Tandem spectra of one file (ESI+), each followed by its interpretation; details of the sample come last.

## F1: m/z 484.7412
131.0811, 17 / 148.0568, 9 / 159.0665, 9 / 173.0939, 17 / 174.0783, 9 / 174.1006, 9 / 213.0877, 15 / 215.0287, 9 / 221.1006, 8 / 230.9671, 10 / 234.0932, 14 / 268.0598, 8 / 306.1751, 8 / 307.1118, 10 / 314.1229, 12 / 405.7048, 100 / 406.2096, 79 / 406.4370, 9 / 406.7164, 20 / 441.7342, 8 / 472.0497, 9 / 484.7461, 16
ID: Low-mass fragments fit 159.0665 C8H7N4+, 131.0811 C5H11N2O2+. Formula: undetermined. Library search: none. Retention 0.8 min.

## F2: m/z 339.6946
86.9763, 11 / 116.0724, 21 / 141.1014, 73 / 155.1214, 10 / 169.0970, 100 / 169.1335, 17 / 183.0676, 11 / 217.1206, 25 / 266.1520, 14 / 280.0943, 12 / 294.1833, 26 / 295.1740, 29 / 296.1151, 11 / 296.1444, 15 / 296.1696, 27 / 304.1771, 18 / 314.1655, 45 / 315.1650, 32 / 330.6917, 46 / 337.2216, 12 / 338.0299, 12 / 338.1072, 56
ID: Formula: undetermined. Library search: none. Retention 2.3 min.

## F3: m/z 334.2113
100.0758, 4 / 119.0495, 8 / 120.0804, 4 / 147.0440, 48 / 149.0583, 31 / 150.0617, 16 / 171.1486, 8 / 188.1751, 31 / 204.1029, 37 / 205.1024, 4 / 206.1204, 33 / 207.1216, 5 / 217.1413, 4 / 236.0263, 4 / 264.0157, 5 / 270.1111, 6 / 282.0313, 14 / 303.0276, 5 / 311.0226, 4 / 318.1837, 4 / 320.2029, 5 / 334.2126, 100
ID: Tentative composition C18H28N3O3+. A better scan would help confirm this. Retention 1.5 min.
Peak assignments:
- 334.2126: C18H28N3O3+ precursor
- 188.1751: C9H22N3O+
- 171.1486: C9H19N2O+
- 149.0583: C7H7N3O+•
- 147.0440: C9H7O2+
- 120.0804: C8H10N+
- 119.0495: C8H7O+
- 100.0758: C5H10NO+
Chance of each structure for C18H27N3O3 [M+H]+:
- CC(=O)NCCCNCCCCNC(=O)C=Cc1ccc(O)cc1 (in silico): 0.13
- other: 0.87

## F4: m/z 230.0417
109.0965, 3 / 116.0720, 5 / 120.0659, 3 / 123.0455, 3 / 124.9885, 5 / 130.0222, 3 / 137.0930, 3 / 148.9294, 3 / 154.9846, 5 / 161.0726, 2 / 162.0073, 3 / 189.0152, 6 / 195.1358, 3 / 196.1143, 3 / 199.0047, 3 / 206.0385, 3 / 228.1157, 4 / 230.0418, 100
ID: Tentative composition C10H9NNaO4+. Another ion of the same compound would help confirm this. Retention 1.5 min.

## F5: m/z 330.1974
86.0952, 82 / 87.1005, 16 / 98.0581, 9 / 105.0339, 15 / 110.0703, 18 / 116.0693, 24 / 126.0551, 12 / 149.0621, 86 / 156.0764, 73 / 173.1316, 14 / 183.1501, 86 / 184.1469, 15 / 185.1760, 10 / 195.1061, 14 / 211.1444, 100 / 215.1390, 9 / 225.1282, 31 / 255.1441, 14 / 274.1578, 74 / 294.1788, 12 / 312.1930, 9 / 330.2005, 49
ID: Likely calcium adduct ion: CaC18H30N2O+. Retention 1.9 min.

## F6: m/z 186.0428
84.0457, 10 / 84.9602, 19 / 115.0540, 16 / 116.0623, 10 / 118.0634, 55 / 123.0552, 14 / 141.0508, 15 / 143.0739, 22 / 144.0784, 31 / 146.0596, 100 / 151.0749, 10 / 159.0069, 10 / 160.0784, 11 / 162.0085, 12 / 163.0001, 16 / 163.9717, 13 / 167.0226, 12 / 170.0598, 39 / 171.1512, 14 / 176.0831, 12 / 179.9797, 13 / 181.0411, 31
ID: Low-mass fragments fit 123.0552 C6H7N2O+. Formula: undetermined. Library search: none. Retention 1.0 min.

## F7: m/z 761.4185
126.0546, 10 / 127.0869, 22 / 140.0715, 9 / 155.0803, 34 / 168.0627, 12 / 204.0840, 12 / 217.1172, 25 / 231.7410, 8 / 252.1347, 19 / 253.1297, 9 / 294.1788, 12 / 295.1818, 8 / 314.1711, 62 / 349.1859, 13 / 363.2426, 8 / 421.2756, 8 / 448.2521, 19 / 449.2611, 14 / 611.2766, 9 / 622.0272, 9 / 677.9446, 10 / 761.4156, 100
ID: Low-mass fragments fit 126.0546 C6H8NO2+. Formula: undetermined. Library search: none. Retention 2.3 min.

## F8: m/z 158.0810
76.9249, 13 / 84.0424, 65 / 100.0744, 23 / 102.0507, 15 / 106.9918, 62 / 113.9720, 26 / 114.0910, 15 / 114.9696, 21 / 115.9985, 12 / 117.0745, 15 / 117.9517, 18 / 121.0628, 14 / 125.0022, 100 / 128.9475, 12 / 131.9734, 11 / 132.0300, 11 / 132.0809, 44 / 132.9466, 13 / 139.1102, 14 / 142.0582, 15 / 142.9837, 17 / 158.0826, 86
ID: Neutral losses: CO2 to 114.0910. Low-mass fragments fit 114.0910 C6H12NO+. Formula: undetermined. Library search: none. Retention 1.0 min.

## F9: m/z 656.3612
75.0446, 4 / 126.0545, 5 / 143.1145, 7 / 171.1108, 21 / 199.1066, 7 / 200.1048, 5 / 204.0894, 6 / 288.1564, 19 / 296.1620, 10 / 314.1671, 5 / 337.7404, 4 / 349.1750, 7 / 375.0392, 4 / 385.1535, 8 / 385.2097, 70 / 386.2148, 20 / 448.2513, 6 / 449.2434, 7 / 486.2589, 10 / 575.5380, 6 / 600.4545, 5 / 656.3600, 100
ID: Ion C29H50N7O10+, likely [M+H]+ of C29H49N7O10; structure open. Class: Polypeptides. A better scan would help confirm this. Retention 2.1 min.
Peak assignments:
- 656.3600: C29H50N7O10+ precursor
- 486.2589: C26H36N3O6+
- 448.2513: C17H34N7O7+
- 349.1750: C18H25N2O5+
- 314.1671: C9H24N5O7+
- 296.1620: C15H18N7+
- 288.1564: C13H18N7O+
- 199.1066: C9H15N2O3+
- 126.0545: C6H8NO2+
- 75.0446: C3H7O2+
Chance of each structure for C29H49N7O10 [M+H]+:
- CC(N)C(=O)NC(C(=O)NC(C(=O)N1CCCC1C(=O)N1CCCC1C(=O)NC(C(=O)NC(C)C(=O)O)C(C)O)C(C)O)C(C)C (in silico): 0.12
- other: 0.88

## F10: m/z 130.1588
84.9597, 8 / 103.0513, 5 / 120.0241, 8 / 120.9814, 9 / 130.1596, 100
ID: Tentative composition C8H20N+. Retention 1.4 min.

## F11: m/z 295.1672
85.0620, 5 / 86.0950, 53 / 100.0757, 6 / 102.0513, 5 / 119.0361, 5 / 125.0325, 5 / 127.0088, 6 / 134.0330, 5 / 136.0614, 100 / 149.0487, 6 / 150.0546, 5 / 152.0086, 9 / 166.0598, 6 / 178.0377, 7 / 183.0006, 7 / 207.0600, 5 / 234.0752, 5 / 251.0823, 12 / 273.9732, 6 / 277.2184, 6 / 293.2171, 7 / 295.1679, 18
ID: Low-mass fragments fit 136.0614 C5H6N5+, 100.0757 C5H10NO+. Possible markers: 136.0614 (protonated adenine). Formula: undetermined. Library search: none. Retention 1.0 min.

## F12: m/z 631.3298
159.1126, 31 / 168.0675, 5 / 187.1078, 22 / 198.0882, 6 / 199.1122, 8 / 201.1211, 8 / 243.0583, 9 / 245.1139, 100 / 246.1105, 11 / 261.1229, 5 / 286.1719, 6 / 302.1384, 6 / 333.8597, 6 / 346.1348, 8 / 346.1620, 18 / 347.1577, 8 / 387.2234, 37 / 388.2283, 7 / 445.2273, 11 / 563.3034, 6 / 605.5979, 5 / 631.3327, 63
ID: Low-mass fragments fit 159.1126 C7H15N2O2+. Formula candidates: C27H47N6O11+ (89% of fragment height). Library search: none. Retention 1.9 min.

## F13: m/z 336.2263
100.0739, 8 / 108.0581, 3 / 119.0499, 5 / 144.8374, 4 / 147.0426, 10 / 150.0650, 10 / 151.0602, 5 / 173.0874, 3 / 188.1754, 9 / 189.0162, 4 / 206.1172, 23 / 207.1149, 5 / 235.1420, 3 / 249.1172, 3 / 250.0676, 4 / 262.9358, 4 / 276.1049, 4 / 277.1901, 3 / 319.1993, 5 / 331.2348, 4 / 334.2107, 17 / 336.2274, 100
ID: Neutral losses: NH3 to 319.1993. Formula: undetermined. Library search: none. Retention 1.4 min.

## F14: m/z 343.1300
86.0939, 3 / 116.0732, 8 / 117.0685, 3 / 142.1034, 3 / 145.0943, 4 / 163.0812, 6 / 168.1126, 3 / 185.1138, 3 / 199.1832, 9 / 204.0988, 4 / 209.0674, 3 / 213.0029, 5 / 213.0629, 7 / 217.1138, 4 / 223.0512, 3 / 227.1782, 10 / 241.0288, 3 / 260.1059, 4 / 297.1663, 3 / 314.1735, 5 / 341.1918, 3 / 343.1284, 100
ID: Tentative composition C18H19N2O5+. A better scan would help confirm this. Retention 2.2 min.

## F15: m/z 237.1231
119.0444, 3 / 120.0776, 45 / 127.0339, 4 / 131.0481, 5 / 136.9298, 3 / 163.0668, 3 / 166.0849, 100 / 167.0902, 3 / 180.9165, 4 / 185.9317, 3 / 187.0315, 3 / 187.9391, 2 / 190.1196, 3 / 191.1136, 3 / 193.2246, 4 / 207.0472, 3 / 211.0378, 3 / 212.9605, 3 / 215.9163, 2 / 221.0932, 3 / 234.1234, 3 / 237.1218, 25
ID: Ion C12H17N2O3+, likely [M+H]+ of C12H16N2O3; structure open. A better scan would help confirm this. Retention 1.0 min.
Peak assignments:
- 237.1218: C12H17N2O3+ precursor
- 166.0849: C9H12NO2+ loss of C3H5NO
- 131.0481: C9H7O+
Chance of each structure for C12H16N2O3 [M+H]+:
- Ala-phe, CC(N)C(=O)NC(Cc1ccccc1)C(=O)O: 0.25
- beta-Ala-Phe, NCCC(=O)NC(Cc1ccccc1)C(=O)O: 0.03
- other: 0.72

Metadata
Sample origin: Homo sapiens
MS platform: impact
Preparation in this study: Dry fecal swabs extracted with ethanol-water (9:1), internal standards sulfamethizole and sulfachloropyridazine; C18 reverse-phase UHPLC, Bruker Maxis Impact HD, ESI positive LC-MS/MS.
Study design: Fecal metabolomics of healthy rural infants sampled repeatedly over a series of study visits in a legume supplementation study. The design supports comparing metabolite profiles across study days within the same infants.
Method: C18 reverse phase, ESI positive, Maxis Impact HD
Clinical group: healthy
Time: day 18
Extract: ethanol-water (9:1)
Material: feces
Dataset: Malawi Legume Study
Keywords: Stool, metabolomics
Accession: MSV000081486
